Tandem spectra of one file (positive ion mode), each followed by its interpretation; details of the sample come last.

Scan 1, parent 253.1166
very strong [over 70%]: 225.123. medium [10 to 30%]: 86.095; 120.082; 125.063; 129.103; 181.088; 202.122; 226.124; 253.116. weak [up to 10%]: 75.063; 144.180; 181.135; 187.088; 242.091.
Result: Best ion formula, uncertain: C12H17N2O4+. (p = 0.74). It comes off at 145 s.
Peak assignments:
  253.116 = C12H17N2O4+ (precursor)
  225.123 = C11H17N2O3+ (loss of CO)
  86.095 = C5H12N+

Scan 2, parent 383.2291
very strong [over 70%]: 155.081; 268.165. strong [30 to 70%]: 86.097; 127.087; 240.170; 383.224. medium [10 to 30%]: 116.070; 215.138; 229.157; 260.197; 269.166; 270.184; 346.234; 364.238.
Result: C18H31N4O5+; most likely C18H30N4O5 as [M+H]+. No structure assigned. (p = 0.80). It comes off at 149 s.
Peak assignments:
  383.224 = C18H31N4O5+ (precursor)
  270.184 = C16H22N4+•
  268.165 = C13H22N3O3+
  260.197 = C12H26N3O3+
  240.170 = C12H22N3O2+
  229.157 = C16H21O+
  215.138 = C10H19N2O3+
  155.081 = C7H11N2O2+
  127.087 = C6H11N2O+
  116.070 = C5H10NO2+
  86.097 = C5H12N+

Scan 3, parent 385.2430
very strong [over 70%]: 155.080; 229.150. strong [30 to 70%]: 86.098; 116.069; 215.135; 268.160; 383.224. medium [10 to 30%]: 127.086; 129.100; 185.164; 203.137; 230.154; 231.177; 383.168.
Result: Best ion formula, uncertain: C18H33N4O5+. It comes off at 147 s.

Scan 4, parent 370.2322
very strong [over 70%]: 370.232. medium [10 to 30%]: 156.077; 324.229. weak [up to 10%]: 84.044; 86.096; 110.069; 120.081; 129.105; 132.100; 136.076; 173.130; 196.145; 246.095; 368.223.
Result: Best ion formula, uncertain: C18H32N3O5+. This scan alone may not settle the call. It comes off at 141 s.

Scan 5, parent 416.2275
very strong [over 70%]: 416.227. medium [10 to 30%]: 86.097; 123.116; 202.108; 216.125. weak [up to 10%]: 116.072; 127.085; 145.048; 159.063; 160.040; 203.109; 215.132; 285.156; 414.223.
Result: Best ion formula, uncertain: C20H34NO8+. This scan alone may not settle the call. It comes off at 146 s.

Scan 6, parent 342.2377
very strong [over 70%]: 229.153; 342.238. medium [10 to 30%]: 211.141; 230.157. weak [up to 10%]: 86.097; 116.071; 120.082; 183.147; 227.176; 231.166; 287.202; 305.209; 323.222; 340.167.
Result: [M+H]+ of C17H31N3O4; probably diprotin A, CCC(C)C(N)C(=O)N1CCCC1C(=O)NC(C(=O)O)C(C)CC or a near isomer. This scan alone may not settle the call. (p = 0.74). It comes off at 150 s.
Peak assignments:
  342.238 = C17H32N3O4+ (precursor)
  229.153 = C11H21N2O3+
  227.176 = C12H23N2O2+
Ranked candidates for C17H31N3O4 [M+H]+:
  diprotin A, CCC(C)C(N)C(=O)N1CCCC1C(=O)NC(C(=O)O)C(C)CC, p=0.14
  not listed, p=0.86

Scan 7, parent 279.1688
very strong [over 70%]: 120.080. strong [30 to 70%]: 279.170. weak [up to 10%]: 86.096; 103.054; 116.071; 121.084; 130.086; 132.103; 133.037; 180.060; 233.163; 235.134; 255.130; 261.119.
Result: Tentatively H-Phe-Leu-OH, CC(C)CC(NC(=O)C(N)Cc1ccccc1)C(=O)O or a related isomer (C15H22N2O3, [M+H]+). Class: Carboxylic acids and derivatives. (p = 0.53). It comes off at 140 s.
Peak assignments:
  279.170 = C15H23N2O3+ (precursor)
  120.080 = C8H10N+
  86.096 = C5H12N+

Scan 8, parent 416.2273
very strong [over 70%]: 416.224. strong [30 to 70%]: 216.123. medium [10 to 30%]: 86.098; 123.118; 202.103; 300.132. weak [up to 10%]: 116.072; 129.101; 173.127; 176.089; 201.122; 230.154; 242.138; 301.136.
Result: Best ion formula, uncertain: C20H34NO8+. This scan alone may not settle the call. It comes off at 145 s.

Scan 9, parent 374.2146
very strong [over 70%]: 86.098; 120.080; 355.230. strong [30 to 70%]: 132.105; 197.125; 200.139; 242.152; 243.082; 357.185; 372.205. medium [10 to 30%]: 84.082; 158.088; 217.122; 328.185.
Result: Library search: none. No confident formula. Small ions: 120.080 C8H10N+. Often a marker: 120.080 (phenylalanine immonium); isomers are possible. It comes off at 145 s.

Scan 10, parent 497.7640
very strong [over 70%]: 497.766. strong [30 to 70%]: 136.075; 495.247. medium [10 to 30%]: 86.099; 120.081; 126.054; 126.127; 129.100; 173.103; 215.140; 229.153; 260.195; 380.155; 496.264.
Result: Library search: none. No confident formula. Small ions: 126.127 C8H16N+, 120.081 C8H10N+. Often a marker: 120.081 (phenylalanine immonium); isomers are possible. It comes off at 152 s.

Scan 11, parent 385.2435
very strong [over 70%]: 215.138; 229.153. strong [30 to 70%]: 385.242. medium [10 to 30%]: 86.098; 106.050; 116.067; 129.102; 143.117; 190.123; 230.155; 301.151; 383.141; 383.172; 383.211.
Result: C18H33N4O5+; most likely C18H32N4O5 as [M+H]+. No structure assigned. Class: Polypeptides. This scan alone may not settle the call. (p = 0.85). It comes off at 145 s.
Peak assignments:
  385.242 = C18H33N4O5+ (precursor)
  229.153 = C11H21N2O3+
  215.138 = C10H19N2O3+
  190.123 = C12H16NO+
  143.117 = C7H15N2O+
  129.102 = C6H13N2O+
  106.050 = C3H8NO3+

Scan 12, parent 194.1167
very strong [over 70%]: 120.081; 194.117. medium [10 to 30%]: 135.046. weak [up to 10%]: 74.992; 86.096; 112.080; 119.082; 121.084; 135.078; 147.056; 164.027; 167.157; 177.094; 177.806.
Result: C11H16NO2+; most likely C11H15NO2 as [M+H]+. No structure assigned. This scan alone may not settle the call. (p = 0.91). It comes off at 143 s.
Peak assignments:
  194.117 = C11H16NO2+ (precursor)
  120.081 = C8H10N+ (loss of C3H6O2)
  86.096 = C5H12N+
Ranked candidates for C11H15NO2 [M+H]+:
  COCCc1ccc(NC(C)=O)cc1 (in silico), p=0.07
  Ethyl L-phenylalanate, CCOC(=O)C(N)Cc1ccccc1, p=0.04
  not listed, p=0.89

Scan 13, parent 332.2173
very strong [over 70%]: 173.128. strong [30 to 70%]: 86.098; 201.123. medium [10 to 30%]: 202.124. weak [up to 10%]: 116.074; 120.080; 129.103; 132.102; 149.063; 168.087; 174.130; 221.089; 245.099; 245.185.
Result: C15H30N3O5+; most likely C15H29N3O5 as [M+H]+. No structure assigned. This scan alone may not settle the call. (p = 0.91). It comes off at 150 s.
Peak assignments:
  245.185 = C12H25N2O3+ (loss of C3H5NO2)
  201.123 = C9H17N2O3+
  173.128 = C8H17N2O2+
  168.087 = C5H14NO5+
  120.080 = C8H10N+

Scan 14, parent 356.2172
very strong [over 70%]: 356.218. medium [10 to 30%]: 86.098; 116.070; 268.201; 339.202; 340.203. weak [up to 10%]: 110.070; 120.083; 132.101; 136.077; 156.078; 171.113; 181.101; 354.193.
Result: Best ion formula, uncertain: C17H30N3O5+. This scan alone may not settle the call. It comes off at 137 s.

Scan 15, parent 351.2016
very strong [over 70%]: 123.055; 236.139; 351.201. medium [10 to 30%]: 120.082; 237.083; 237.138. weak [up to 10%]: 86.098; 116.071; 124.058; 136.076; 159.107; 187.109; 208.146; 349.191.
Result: Best ion formula, uncertain: C17H27N4O4+. (p = 0.54). It comes off at 141 s.
Peak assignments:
  351.201 = C17H27N4O4+ (precursor)
  237.138 = C16H17N2+
  236.139 = C12H18N3O2+
  136.076 = C8H10NO+
  123.055 = C6H7N2O+
  116.071 = C5H10NO2+

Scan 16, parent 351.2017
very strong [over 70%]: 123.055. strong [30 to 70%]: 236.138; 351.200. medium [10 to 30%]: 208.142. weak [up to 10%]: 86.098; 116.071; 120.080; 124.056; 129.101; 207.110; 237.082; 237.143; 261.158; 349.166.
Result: Best ion formula, uncertain: C17H27N4O4+. (p = 0.54). It comes off at 139 s.
Peak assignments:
  351.200 = C17H27N4O4+ (precursor)
  236.138 = C12H18N3O2+
  208.142 = C11H18N3O+
  123.055 = C6H7N2O+
  120.080 = C8H10N+
  116.071 = C5H10NO2+

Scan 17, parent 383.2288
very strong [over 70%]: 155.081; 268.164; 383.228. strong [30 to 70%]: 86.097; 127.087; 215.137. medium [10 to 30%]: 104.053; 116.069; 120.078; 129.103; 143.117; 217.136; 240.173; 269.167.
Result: C18H31N4O5+; most likely C18H30N4O5 as [M+H]+. No structure assigned. (p = 0.81). It comes off at 150 s.
Peak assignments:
  383.228 = C18H31N4O5+ (precursor)
  268.164 = C13H22N3O3+
  240.173 = C17H22N+
  215.137 = C10H19N2O3+
  155.081 = C7H11N2O2+
  143.117 = C7H15N2O+
  129.103 = C6H13N2O+

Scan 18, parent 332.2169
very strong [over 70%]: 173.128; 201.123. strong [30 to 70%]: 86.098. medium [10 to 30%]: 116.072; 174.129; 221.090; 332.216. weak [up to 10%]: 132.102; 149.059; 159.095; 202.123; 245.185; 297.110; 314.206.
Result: C15H30N3O5+; most likely C15H29N3O5 as [M+H]+. No structure assigned. This scan alone may not settle the call. (p = 0.91). It comes off at 149 s.
Peak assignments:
  332.216 = C15H30N3O5+ (precursor)
  314.206 = C15H28N3O4+ (loss of H2O)
  245.185 = C12H25N2O3+ (loss of C3H5NO2)
  201.123 = C9H17N2O3+
  173.128 = C8H17N2O2+
  149.059 = C9H9O2+
  132.102 = C6H14NO2+

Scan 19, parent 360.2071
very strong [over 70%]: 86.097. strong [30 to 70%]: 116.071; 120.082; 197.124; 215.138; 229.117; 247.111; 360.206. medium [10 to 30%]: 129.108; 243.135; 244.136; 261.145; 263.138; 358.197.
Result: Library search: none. No confident formula. Small ions: 116.071 C5H10NO2+. It comes off at 135 s.

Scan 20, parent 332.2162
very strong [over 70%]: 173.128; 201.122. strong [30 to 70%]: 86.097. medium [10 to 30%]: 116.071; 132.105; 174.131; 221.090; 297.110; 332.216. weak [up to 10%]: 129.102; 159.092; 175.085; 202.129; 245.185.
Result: C15H30N3O5+; most likely C15H29N3O5 as [M+H]+. No structure assigned. This scan alone may not settle the call. (p = 0.92). It comes off at 148 s.
Peak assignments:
  332.216 = C15H30N3O5+ (precursor)
  245.185 = C12H25N2O3+ (loss of C3H5NO2)
  201.122 = C9H17N2O3+
  175.085 = C10H11N2O+
  173.128 = C8H17N2O2+
  159.092 = C10H11N2+
  129.102 = C6H13N2O+
  116.071 = C5H10NO2+

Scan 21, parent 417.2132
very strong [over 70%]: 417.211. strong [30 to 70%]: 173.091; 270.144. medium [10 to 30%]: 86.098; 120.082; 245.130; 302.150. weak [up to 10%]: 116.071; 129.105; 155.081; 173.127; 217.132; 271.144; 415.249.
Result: Tentatively NC(Cc1ccccc1)C(=O)N1CCCC1C(=O)NCC(=O)N1CCCC1C(=O)O or a related isomer (C21H28N4O5, [M+H]+). (p = 0.69). It comes off at 137 s.
Peak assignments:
  417.211 = C21H29N4O5+ (precursor)
  302.150 = C16H20N3O3+
  271.144 = C16H19N2O2+
  270.144 = C12H20N3O4+
  245.130 = C19H17+
  217.132 = C13H17N2O+
  173.127 = C8H17N2O2+
  173.091 = C7H13N2O3+
  155.081 = C7H11N2O2+
  116.071 = C5H10NO2+
Ranked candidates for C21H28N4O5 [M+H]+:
  NC(Cc1ccccc1)C(=O)N1CCCC1C(=O)NCC(=O)N1CCCC1C(=O)O, p=0.69
  not listed, p=0.31

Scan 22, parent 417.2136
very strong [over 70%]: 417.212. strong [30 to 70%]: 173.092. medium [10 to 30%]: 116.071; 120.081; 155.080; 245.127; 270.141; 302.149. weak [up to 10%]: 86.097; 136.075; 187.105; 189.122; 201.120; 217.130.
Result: Tentatively NC(Cc1ccccc1)C(=O)N1CCCC1C(=O)NCC(=O)N1CCCC1C(=O)O or a related isomer (C21H28N4O5, [M+H]+). (p = 0.69). It comes off at 138 s.
Peak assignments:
  417.212 = C21H29N4O5+ (precursor)
  302.149 = C16H20N3O3+
  245.127 = C14H17N2O2+
  189.122 = C8H17N2O3+
  173.092 = C7H13N2O3+
  155.080 = C7H11N2O2+
  136.075 = C8H10NO+
  86.097 = C5H12N+
Ranked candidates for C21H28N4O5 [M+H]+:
  NC(Cc1ccccc1)C(=O)N1CCCC1C(=O)NCC(=O)N1CCCC1C(=O)O, p=0.69
  not listed, p=0.31

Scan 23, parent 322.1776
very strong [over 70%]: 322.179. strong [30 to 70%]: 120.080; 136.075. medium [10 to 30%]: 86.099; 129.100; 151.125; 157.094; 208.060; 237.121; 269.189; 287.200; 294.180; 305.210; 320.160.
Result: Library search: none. No confident formula. Small ions: 136.075 C8H10NO+, 120.080 C8H10N+. Often a marker: 136.075 (tyrosine immonium), 120.080 (phenylalanine immonium); isomers are possible. It comes off at 142 s.

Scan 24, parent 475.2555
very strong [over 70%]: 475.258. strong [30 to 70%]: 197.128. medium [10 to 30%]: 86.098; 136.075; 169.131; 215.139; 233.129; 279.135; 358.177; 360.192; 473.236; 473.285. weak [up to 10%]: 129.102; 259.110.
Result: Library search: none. No confident formula. Small ions: 129.102 C6H13N2O+. It comes off at 138 s.

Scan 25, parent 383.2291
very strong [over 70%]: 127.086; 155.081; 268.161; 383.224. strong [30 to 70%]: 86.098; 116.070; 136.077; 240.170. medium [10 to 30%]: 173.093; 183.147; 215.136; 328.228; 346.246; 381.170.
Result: Best ion formula, uncertain: C18H31N4O5+. This scan alone may not settle the call. It comes off at 148 s.

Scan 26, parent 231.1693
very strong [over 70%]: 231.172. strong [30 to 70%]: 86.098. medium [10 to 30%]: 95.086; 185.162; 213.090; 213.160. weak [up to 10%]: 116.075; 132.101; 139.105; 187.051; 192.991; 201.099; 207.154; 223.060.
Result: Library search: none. No confident formula. Mass differences fit H2O to 213.160. It comes off at 150 s.

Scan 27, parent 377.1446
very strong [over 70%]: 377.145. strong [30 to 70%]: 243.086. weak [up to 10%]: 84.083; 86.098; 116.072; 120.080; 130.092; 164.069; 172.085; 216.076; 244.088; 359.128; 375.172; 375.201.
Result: Tentatively Riboflavin, Cc1cc2nc3c(=O)[nH]c(=O)nc-3n(CC(O)C(O)C(O)CO)c2cc1C (C17H20N4O6, [M+H]+). Class: Pteridines and derivatives. (p = 0.58). It comes off at 138 s.
Peak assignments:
  377.145 = C17H21N4O6+ (precursor)
  216.076 = C11H10N3O2+
  172.085 = C10H10N3+
  120.080 = C8H10N+
Ranked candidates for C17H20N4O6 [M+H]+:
  Riboflavin, Cc1cc2nc3c(=O)[nH]c(=O)nc-3n(CC(O)C(O)C(O)CO)c2cc1C, p=0.58
  Cc1ccc2c(nc3c(=O)[nH]c(=O)nc-3n2CC(O)C(O)C(O)CO)c1C, p=0.09
  C=c1nc2c(c(=O)[nH]1)=Nc1cc(C)c(O)cc1N2CC(O)C(O)C(O)CO, p=0.03
  not listed, p=0.30

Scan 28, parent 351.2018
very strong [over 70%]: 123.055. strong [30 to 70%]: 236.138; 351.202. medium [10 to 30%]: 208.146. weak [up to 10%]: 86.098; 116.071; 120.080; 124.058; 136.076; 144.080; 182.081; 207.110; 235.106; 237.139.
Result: Best ion formula, uncertain: C17H27N4O4+. (p = 0.54). It comes off at 137 s.
Peak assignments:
  351.202 = C17H27N4O4+ (precursor)
  236.138 = C12H18N3O2+
  235.106 = C12H15N2O3+
  123.055 = C6H7N2O+
  120.080 = C8H10N+
  116.071 = C5H10NO2+

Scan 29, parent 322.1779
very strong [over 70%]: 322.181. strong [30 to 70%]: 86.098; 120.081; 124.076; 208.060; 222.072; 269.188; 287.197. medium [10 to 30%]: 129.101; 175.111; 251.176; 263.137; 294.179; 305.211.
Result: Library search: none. No confident formula. Small ions: 124.076 C7H10NO+, 120.081 C8H10N+. Often a marker: 120.081 (phenylalanine immonium); isomers are possible. It comes off at 143 s.

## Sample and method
Sample origin: Mus musculus
Acquired on: maXis
Study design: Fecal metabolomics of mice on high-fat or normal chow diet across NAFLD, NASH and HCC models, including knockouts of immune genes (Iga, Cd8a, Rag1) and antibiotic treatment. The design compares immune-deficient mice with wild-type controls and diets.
Antibiotics: none
Health: FVB, NASH driven HCC, no IgA
Time: 5 months
Method: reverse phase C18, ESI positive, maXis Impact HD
Treatment: high-fat diet
Material: feces
Extract: ethanol-water (9:1)
Genotype: Iga knockout
Strain: FVB
Data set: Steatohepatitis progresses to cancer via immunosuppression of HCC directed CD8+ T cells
